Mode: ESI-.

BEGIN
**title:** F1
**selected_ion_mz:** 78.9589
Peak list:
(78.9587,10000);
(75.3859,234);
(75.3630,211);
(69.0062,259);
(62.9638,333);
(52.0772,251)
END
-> Composition O3P-; not identified further. May be an in-source fragment. It comes off at 80 s. Collision energy 35.

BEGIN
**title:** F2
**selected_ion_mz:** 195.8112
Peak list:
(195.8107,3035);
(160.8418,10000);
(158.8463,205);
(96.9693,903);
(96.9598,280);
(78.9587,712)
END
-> Reads as inorganic or metal-containing ion. Estimated probability 0.80. It comes off at 81 s. Collision energy 35.

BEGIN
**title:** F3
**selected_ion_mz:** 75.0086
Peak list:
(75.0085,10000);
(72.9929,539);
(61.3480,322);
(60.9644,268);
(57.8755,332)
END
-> Composition C2H3O3-; not identified further. This scan alone may not settle the call. It comes off at 81 s. Collision energy 35.

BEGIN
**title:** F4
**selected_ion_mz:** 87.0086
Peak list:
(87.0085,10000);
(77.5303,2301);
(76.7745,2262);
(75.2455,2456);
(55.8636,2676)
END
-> Composition C3H3O3-; not identified further. May be an in-source fragment. It comes off at 82 s. Collision energy 35.

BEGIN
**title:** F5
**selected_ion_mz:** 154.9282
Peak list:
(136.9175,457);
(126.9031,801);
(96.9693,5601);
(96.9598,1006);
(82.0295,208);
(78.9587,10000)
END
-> Reads as inorganic or metal-containing ion. Estimated probability 0.80. It comes off at 82 s. Collision energy 35.

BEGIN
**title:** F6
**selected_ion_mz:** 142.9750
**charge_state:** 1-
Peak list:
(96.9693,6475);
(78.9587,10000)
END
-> Best ion formula, uncertain: CH4O6P-. Estimated probability 0.87. It comes off at 84 s. Collision energy 35.
Assigned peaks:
96.9693 H2O4P- (loss of CH2O2)
78.9587 O3P- (loss of CH2O2 + H2O)

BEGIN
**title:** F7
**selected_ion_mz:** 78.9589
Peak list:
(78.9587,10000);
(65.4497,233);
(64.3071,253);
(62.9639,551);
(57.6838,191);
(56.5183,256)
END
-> Composition O3P-; not identified further. May be an in-source fragment. It comes off at 85 s. Collision energy 35.

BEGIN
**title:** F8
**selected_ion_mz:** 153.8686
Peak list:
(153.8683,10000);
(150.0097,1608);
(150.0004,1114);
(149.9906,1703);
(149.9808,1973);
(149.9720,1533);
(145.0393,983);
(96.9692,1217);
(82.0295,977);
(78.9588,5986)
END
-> Reads as inorganic or metal-containing ion. This scan alone may not settle the call. Estimated probability 0.78. It comes off at 86 s. Collision energy 35.

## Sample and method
Source: Homo sapiens
MS platform: Thermo Fusion Tribrid Orbitrap
Clinical group: non-IBD control
Material: colon biopsy
Treatment: none (non-IBD control)
Sample metadata: sample source: Biopsy; factor: Control; chromatography: Reversed phase; ACQUITY UPLC CSH C18 (100 x 1 mm, 1.7 um)
Study: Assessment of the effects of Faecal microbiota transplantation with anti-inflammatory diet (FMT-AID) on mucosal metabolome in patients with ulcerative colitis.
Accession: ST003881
